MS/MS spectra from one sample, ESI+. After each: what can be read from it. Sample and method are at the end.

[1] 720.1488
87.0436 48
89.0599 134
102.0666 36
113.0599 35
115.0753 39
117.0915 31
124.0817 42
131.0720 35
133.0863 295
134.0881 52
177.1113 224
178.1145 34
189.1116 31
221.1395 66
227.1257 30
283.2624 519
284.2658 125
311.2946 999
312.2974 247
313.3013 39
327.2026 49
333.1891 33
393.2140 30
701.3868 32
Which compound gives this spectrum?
Small ions: 89.0599 C4H9O2+. No confident formula. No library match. It comes off at 420 s.

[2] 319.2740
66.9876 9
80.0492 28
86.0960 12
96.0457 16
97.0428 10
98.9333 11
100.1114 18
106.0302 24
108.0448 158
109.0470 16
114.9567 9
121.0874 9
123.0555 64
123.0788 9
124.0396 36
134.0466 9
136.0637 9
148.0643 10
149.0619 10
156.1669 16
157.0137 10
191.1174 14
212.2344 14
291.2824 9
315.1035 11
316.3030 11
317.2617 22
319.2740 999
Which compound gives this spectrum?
Small ions: 108.0448 C6H6NO+, 100.1114 C6H14N+, 86.0960 C5H12N+, 80.0492 C5H6N+. Tentative formulas, best first: C20H35N2O+ (41% of fragment height). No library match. It comes off at 421 s.

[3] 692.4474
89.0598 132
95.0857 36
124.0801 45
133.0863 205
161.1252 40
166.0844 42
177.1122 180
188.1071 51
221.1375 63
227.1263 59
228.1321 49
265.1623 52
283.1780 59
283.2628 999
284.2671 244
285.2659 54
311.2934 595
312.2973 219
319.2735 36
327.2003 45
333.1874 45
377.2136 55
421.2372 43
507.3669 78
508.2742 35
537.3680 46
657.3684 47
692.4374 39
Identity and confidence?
Small ions: 89.0598 C4H9O2+. No confident formula. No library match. It comes off at 421 s.

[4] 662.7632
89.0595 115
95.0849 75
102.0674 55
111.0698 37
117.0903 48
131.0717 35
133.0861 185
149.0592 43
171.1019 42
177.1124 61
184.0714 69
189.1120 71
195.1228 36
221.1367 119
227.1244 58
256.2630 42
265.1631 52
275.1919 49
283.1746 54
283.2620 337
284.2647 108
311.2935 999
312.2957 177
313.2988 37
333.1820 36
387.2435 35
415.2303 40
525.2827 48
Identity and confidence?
Small ions: 95.0849 C7H11+, 89.0595 C4H9O2+. No confident formula. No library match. It comes off at 423 s.

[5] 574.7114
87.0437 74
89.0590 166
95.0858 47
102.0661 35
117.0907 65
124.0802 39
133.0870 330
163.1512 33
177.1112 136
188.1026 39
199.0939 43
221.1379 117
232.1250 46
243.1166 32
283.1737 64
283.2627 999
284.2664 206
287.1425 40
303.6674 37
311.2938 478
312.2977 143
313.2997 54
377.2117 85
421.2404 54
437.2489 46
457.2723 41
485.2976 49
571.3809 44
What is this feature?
Small ions: 89.0590 C4H9O2+, 87.0437 C4H7O2+. No confident formula. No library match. It comes off at 425 s.

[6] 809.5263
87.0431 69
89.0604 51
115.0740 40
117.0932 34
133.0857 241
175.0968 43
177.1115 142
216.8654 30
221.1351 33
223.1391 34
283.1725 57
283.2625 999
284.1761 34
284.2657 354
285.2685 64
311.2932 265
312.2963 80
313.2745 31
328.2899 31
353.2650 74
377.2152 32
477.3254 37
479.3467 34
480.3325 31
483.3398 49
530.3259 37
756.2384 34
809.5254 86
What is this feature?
Small ions: 89.0604 C4H9O2+, 87.0431 C4H7O2+. No confident formula. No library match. It comes off at 427 s.

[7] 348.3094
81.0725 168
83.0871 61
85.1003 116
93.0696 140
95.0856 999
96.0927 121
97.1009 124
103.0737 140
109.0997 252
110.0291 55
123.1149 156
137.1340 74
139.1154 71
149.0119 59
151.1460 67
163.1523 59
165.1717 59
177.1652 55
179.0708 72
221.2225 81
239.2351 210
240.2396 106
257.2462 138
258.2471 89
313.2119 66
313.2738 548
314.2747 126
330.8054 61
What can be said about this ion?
C19H42NO4+; most likely C19H38O4 as [M+NH4]+. No structure assigned. It comes off at 428 s.
Peaks: 85.1003: C6H13+; 93.0696: C7H9+; 95.0856: C7H11+; 97.1009: C7H13+; 257.2462: C16H33O2+ (loss of C3H9NO2); 313.2738: C19H37O3+ (loss of H2O + NH3)

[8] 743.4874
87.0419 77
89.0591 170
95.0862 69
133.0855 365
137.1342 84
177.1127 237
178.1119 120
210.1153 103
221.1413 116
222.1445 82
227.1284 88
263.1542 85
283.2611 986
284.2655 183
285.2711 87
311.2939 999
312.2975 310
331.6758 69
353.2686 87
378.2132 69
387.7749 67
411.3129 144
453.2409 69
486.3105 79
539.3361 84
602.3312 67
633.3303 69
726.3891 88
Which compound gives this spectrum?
Small ions: 95.0862 C7H11+, 89.0591 C4H9O2+. No confident formula. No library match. It comes off at 431 s.

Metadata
Organism or sample type: Homo sapiens
Instrument: maXis
Study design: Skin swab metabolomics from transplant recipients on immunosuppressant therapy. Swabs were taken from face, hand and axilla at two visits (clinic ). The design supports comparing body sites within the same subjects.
Time: clinic visit
Material: face skin swab
Extract: methanol 100%
Clinical group: transplant recipients, chronic illness
Method: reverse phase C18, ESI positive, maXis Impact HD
Side: Left
Treatment: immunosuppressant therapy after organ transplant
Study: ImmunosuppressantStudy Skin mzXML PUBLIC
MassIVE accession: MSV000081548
